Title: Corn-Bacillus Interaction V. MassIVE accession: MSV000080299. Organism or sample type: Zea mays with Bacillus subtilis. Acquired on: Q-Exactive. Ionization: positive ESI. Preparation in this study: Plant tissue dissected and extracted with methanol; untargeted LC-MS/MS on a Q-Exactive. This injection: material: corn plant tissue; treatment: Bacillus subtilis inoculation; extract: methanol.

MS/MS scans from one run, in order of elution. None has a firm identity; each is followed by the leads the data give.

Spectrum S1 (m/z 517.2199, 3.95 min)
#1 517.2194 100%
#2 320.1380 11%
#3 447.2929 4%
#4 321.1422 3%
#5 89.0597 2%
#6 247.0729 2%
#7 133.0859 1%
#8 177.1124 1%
Low-mass fragments fit 133.0859 C6H13O3+, 89.0597 C4H9O2+.

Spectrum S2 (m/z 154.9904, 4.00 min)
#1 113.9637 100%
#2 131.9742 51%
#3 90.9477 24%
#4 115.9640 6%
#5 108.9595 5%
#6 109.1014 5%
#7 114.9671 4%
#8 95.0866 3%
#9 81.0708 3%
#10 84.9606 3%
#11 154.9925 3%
Reads as iron adduct ion (FeC4H7N2O+). (p = 0.92)

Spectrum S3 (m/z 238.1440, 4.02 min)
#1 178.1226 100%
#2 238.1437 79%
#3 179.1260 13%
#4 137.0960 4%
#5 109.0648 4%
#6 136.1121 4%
Likely formula C13H19NO3 ([M+H]+, ion C13H20NO3+). (p = 0.77).
Fragment ions: 238.1437: C13H20NO3+ precursor | 178.1226: C11H16NO+ loss of C2H4O2 | 137.0960: C9H13O+ loss of C4H7NO2 | 136.1121: C9H14N+ loss of C4H6O3 | 109.0648: C7H9O+ loss of C6H11NO2

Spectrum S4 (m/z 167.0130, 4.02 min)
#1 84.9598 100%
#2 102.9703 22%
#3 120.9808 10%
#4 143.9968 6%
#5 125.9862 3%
Reads as inorganic or metal-containing ion. (p = 0.80)

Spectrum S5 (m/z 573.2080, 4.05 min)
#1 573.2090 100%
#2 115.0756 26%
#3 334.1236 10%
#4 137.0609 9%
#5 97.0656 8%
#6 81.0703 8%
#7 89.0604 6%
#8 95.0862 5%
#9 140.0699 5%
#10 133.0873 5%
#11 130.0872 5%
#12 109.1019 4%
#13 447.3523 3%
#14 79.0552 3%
Low-mass fragments fit 115.0756 C6H11O2+, 81.0703 C6H9+.

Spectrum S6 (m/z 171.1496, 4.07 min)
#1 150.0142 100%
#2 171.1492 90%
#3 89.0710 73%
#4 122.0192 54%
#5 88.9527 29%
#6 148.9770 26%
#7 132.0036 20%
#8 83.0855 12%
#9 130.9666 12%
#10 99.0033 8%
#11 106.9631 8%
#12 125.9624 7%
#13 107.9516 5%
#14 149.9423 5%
Ion formula probably C9H19N2O+. Possibly formed in the source. Much of the strong signal is not assigned to this ion.

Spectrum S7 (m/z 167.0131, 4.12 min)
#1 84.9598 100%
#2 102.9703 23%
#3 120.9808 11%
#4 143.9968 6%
Reads as inorganic or metal-containing ion. (p = 0.80)

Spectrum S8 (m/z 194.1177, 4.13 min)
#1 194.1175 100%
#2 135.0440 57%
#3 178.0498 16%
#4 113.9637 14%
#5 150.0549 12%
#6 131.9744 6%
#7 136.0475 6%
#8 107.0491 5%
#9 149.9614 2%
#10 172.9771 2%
Likely formula C11H15NO2 ([M+H]+, ion C11H16NO2+). (p = 0.74).
Fragment ions: 194.1175: C11H16NO2+ precursor | 150.0549: C8H8NO2+ loss of C3H8 | 135.0440: C8H7O2+ loss of C3H9N | 107.0491: C7H7O+ loss of C4H9NO

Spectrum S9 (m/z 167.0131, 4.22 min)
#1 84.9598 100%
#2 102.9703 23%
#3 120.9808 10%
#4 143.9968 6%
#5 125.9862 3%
Reads as inorganic or metal-containing ion. (p = 0.80)

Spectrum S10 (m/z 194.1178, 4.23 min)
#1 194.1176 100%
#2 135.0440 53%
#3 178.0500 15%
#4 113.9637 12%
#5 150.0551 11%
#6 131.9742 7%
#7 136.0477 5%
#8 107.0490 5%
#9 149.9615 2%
Likely formula C11H15NO2 ([M+H]+, ion C11H16NO2+). (p = 0.73).
Fragment ions: 194.1176: C11H16NO2+ precursor | 150.0551: C8H8NO2+ loss of C3H8 | 135.0440: C8H7O2+ loss of C3H9N | 107.0490: C7H7O+ loss of C4H9NO

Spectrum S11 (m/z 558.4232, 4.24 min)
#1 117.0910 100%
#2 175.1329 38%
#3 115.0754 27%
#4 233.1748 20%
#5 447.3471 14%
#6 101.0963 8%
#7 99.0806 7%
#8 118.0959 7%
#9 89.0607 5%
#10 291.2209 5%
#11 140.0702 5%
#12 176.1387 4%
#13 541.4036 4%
[M+NH4]+ of C27H56O10; best candidate, uncertain: PPG (9), CC(O)COC(C)COC(C)COC(C)COC(C)COC(C)COC(C)COC(C)COC(C)CO. Likely class: Organooxygen compounds. (p = 0.66).
Fragment ions: 233.1748: C12H25O4+ | 175.1329: C9H19O3+ | 117.0910: C6H13O2+ | 115.0754: C6H11O2+ | 101.0963: C6H13O+ | 99.0806: C6H11O+ | 89.0607: C4H9O2+
Ranked candidates for C27H56O10 [M+NH4]+: PPG (9), CC(O)COC(C)COC(C)COC(C)COC(C)COC(C)COC(C)COC(C)COC(C)CO 0.66 | other 0.34

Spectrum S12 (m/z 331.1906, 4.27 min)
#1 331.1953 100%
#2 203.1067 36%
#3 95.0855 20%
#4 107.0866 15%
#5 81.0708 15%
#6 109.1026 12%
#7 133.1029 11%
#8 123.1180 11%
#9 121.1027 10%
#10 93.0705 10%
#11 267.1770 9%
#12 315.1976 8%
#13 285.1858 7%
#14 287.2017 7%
Precursor loses CH2O2 to 285.1858. Low-mass fragments fit 95.0855 C7H11+.

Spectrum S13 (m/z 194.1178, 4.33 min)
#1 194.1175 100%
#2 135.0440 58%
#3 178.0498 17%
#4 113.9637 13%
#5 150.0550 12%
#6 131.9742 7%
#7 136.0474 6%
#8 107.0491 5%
Likely formula C11H15NO2 ([M+H]+, ion C11H16NO2+). (p = 0.74).
Fragment ions: 194.1175: C11H16NO2+ precursor | 150.0550: C8H8NO2+ loss of C3H8 | 135.0440: C8H7O2+ loss of C3H9N | 107.0491: C7H7O+ loss of C4H9NO

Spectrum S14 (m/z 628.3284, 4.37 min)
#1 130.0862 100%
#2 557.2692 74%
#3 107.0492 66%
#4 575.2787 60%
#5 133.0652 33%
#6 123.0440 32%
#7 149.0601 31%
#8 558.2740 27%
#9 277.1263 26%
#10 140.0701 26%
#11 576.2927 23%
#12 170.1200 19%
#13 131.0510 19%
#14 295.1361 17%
Low-mass fragments fit 130.0862 C6H12NO2+, 123.0440 C7H7O2+, 107.0492 C7H7O+.

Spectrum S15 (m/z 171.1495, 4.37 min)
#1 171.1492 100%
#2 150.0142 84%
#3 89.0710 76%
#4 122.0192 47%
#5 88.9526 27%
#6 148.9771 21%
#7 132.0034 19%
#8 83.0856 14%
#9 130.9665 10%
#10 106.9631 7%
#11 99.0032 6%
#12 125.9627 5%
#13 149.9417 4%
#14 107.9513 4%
Ion formula probably C9H19N2O+. This spectrum alone may not be enough to confirm it. Much of the strong signal is not assigned to this ion.

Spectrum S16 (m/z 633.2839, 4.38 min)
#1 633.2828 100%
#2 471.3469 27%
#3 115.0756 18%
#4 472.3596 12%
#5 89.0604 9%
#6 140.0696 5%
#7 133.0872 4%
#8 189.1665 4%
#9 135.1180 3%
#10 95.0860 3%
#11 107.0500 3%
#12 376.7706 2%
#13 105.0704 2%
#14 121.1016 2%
Low-mass fragments fit 121.1016 C9H13+, 115.0756 C6H11O2+, 105.0704 C8H9+, 95.0860 C7H11+.

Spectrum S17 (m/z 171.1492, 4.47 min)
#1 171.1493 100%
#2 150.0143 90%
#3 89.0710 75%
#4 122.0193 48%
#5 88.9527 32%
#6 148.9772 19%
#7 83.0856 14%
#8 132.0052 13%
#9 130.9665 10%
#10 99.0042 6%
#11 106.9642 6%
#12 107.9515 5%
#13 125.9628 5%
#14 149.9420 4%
Ion formula probably C9H19N2O+. This spectrum alone may not be enough to confirm it. Much of the strong signal is not assigned to this ion.

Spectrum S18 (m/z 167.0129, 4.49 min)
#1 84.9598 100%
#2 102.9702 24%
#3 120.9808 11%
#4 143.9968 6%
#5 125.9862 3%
Reads as calcium adduct ion (CaC5H7N2O2+). (p = 0.89)

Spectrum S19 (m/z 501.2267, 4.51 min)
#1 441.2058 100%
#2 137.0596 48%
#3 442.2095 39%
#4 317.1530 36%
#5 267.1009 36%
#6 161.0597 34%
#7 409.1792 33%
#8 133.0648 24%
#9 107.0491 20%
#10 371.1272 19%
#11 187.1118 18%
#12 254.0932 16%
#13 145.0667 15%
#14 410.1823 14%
Likely formula C31H32O6 ([M+H]+, ion C31H33O6+). (p = 0.82).
Fragment ions: 441.2058: C29H29O4+ loss of C2H4O2 | 409.1792: C28H25O3+ loss of C3H8O3 | 371.1272: C24H19O4+ loss of C7H14O2 | 317.1530: C22H21O2+ loss of C9H12O4 | 267.1009: C17H15O3+ | 254.0932: C16H14O3+• | 187.1118: C13H15O+ | 161.0597: C10H9O2+ | 137.0596: C8H9O2+ | 133.0648: C9H9O+ | 107.0491: C7H7O+
Ranked candidates for C31H32O6 [M+H]+: COc1cc(C2Oc3c(ccc4c3C3(CCCC3)Cc3cccc(OC)c3-4)C2COC(C)=O)ccc1O (in silico) 0.12 | other 0.88

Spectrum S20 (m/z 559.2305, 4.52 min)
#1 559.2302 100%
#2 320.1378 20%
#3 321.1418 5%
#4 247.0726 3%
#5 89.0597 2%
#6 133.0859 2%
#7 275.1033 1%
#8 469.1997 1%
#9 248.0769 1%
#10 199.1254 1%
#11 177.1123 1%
Likely formula C31H36O8 ([M+Na]+, ion C31H36NaO8+). Another ion of the same compound would help confirm this. (p = 0.87).
Fragment ions: 559.2302: C31H36NaO8+ precursor | 320.1378: C19H21NaO3+• | 275.1033: C17H16NaO2+ | 247.0726: C15H12NaO2+

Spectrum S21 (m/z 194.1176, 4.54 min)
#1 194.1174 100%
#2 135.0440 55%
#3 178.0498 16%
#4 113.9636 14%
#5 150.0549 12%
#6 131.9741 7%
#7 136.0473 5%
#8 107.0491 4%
Likely formula C11H15NO2 ([M+H]+, ion C11H16NO2+). (p = 0.74).
Fragment ions: 194.1174: C11H16NO2+ precursor | 150.0549: C8H8NO2+ loss of C3H8 | 135.0440: C8H7O2+ loss of C3H9N | 107.0491: C7H7O+ loss of C4H9NO

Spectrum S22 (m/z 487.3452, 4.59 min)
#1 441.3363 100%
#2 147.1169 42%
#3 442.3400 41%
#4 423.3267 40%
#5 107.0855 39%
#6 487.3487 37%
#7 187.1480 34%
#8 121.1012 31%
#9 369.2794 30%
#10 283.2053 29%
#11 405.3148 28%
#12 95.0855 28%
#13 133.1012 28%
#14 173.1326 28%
Low-mass fragments fit 173.1326 C13H17+, 147.1169 C11H15+, 133.1012 C10H13+, 121.1012 C9H13+, 107.0855 C8H11+, 95.0855 C7H11+.

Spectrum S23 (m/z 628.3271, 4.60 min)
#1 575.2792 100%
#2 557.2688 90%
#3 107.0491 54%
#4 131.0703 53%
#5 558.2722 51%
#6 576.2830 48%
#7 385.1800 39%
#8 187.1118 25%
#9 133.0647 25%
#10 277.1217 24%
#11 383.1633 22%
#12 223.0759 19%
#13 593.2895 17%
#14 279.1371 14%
Likely formula C38H42O7 ([M+NH4]+, ion C38H46NO7+). (p = 0.84).
Fragment ions: 593.2895: C38H41O6+ loss of H2O + NH3 | 575.2792: C38H39O5+ loss of 2 H2O + NH3 | 557.2688: C38H37O4+ loss of H9NO3 | 385.1800: C26H25O3+ | 383.1633: C26H23O3+ | 279.1371: C19H19O2+ | 277.1217: C19H17O2+ | 223.0759: C15H11O2+ | 187.1118: C13H15O+ | 133.0647: C9H9O+ | 131.0703: C6H11O3+ | 107.0491: C7H7O+

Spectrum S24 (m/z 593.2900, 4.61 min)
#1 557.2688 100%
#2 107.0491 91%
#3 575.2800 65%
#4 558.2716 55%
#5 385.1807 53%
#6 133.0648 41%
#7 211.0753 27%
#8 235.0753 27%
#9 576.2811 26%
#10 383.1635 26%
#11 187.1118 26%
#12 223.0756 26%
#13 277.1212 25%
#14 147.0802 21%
Ion formula probably C38H41O6+. (p = 0.58).
Fragment ions: 575.2800: C38H39O5+ loss of H2O | 557.2688: C38H37O4+ loss of 2 H2O | 385.1807: C26H25O3+ | 383.1635: C26H23O3+ | 235.0753: C16H11O2+ | 223.0756: C15H11O2+ | 211.0753: C14H11O2+ | 187.1118: C13H15O+ | 147.0802: C10H11O+ | 133.0648: C9H9O+ | 107.0491: C7H7O+
Ranked candidates for C38H40O6 [M+H]+: Blepharocalyxin D, Oc1ccc(C=CC2CC(CCc3ccc(O)cc3)OC3CC(CCc4ccc(O)cc4)OC(c4ccc(O)cc4)C23)cc1 0.12 | other 0.88

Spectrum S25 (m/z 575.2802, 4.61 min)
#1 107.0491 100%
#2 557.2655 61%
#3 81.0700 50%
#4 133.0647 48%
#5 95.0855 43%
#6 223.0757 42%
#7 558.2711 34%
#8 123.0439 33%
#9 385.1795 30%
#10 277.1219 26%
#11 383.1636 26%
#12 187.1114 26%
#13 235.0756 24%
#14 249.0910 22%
Low-mass fragments fit 123.0439 C7H7O2+, 107.0491 C7H7O+, 95.0855 C7H11+, 81.0700 C6H9+.

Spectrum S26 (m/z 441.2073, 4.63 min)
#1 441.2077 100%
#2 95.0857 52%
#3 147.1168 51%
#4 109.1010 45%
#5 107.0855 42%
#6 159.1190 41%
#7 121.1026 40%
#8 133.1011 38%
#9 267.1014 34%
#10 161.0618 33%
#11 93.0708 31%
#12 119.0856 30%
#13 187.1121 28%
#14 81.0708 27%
Low-mass fragments fit 147.1168 C11H15+, 133.1011 C10H13+, 119.0856 C9H11+, 109.1010 C8H13+, 107.0855 C8H11+, 95.0857 C7H11+.

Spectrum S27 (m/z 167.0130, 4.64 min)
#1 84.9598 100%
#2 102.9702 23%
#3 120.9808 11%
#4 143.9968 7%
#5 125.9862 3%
Reads as inorganic or metal-containing ion. (p = 0.80)

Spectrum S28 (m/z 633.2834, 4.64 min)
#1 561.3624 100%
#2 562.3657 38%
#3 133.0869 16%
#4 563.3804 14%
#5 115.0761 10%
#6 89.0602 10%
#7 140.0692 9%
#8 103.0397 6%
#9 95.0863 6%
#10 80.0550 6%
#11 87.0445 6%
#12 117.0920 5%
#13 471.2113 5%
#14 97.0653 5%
Ion formula probably C38H42NaO7+. Another ion of the same compound would help confirm this.

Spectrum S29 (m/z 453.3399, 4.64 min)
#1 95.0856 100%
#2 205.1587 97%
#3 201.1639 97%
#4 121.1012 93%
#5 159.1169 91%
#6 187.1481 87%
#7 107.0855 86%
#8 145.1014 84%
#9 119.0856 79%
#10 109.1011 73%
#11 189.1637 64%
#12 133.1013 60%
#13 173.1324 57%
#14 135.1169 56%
Candidate ion formulas, none certain: C27H49O3S+ 0.65. Under C27H49O3S+: assigned ions: 205.1587 C14H21O+, 201.1639 C15H21+, 189.1637 C14H21+, 187.1481 C14H19+, 173.1324 C13H17+, 159.1169 C12H15+, 145.1014 C11H13+, 135.1169 C10H15+, 133.1013 C10H13+, 121.1012 C9H13+, 119.0856 C9H11+, 109.1011 C8H13+, 107.0855 C8H11+, 95.0856 C7H11+.
